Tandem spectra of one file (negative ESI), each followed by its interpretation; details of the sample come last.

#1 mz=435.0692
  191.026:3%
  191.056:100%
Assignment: Tentative composition C17H20ClO11-. This ion alone may not settle the call. Estimated probability 0.53. tR 3.3 min. Collision energy 30.
Annotated peaks: m/z 191.056 C7H11O6-

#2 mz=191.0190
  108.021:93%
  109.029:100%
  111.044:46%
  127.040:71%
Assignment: The ion is C6H7O7-. This scan alone may not settle the call. The spectrum may be mixed. tR 3.3 min. Collision energy 30.

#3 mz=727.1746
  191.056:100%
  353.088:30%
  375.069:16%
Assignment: Tentative composition C31H35O20-. This ion alone may not settle the call. Estimated probability 0.64. tR 3.3 min. Collision energy 30.
Annotated peaks: m/z 191.056 C7H11O6- | m/z 353.088 C16H17O9-

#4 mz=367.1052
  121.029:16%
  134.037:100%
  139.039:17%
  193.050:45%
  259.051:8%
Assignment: [M-H]- of C17H20O9; probably 3-O-Feruloylquinic acid, COc1cc(C=CC(=O)OC2CC(O)(C(=O)O)CC(O)C2O)ccc1O or a near isomer. Estimated probability 0.79. tR 3.3 min. Collision energy 30.
Chance of each structure for C17H20O9 [M-H]-: 3-O-Feruloylquinic acid, COc1cc(C=CC(=O)OC2CC(O)(C(=O)O)CC(O)C2O)ccc1O, p=16% | COc1ccc(C=CC(=O)OC2CC(O)(C(=O)O)CC(O)C2O)cc1O, p=3% | not listed, p=81%
Annotated peaks: m/z 121.029 C7H5O2- | m/z 134.037 C8H6O2-• | m/z 139.039 C7H7O3- | m/z 193.050 C10H9O4-

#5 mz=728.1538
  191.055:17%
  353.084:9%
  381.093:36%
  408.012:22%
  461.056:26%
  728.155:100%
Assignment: Tentatively 3'-dephospho-acetyl-coenzyme A, CC(=O)SCCNC(=O)CCNC(=O)C(O)C(C)(C)COP(=O)(O)OP(=O)(O)OCC1OC(n2cnc3c(N)ncnc32)C(O)C1O or a related isomer (C23H37N7O14P2S, [M-H]-). Estimated probability 0.52. tR 3.3 min. Collision energy 30.
Chance of each structure for C23H37N7O14P2S [M-H]-: 3'-dephospho-acetyl-coenzyme A, CC(=O)SCCNC(=O)CCNC(=O)C(O)C(C)(C)COP(=O)(O)OP(=O)(O)OCC1OC(n2cnc3c(N)ncnc32)C(O)C1O, p=39% | CSC(=O)CCCNC(=O)CCNC(=O)C(O)C(C)(C)OP(=O)(O)OP(=O)(O)OCC1OC(n2cnc3c(N)ncnc32)C(O)C1O, p=12% | not listed, p=49%

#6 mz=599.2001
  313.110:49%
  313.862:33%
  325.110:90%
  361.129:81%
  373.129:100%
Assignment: C27H35O15-; most likely C26H34O13 as [M+HCOO]-. No structure assigned. This scan alone may not settle the call. Estimated probability 0.91. tR 3.3 min. Collision energy 30.
Annotated peaks: m/z 361.129 C19H21O7- | m/z 373.129 C20H21O7-

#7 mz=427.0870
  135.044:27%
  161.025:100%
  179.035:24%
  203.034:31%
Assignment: C18H19O12-; most likely C18H20O12 as [M-H]-. No structure assigned. This scan alone may not settle the call. Estimated probability 0.89. tR 3.4 min. Collision energy 30.
Chance of each structure for C18H20O12 [M-H]-: O=C(O)CC(=O)OCC1OC(OC(=O)C=Cc2ccc(O)c(O)c2)C(O)C(O)C1O (in silico), p=12% | not listed, p=88%
Annotated peaks: m/z 135.044 C8H7O2- | m/z 161.025 C9H5O3- | m/z 179.035 C9H7O4- | m/z 203.034 C11H7O4-

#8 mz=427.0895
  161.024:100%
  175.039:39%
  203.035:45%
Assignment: C18H19O12-; most likely C18H20O12 as [M-H]-. No structure assigned. This scan alone may not settle the call. Estimated probability 0.91. tR 3.4 min. Collision energy 30.
Chance of each structure for C18H20O12 [M-H]-: O=C(O)CC(=O)OCC1OC(OC(=O)C=Cc2ccc(O)c(O)c2)C(O)C(O)C1O (in silico), p=13% | not listed, p=87%
Annotated peaks: m/z 161.024 C9H5O3- | m/z 175.039 C10H7O3- | m/z 203.035 C11H7O4-

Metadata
Source: Ipomoea batatas
Mass spectrometer: Shimadzu LCMS-9030
Run details: material: leaves; extract: 80% methanol; method: reversed-phase C18, negative mode, Shimadzu LCMS-9030 qTOF; strain: Jane; sample source: leaves Biological Replication; chromatography: Reversed phase; Shim pack Velox C18 (100 x 2.1 mm, 2.7 um)
Data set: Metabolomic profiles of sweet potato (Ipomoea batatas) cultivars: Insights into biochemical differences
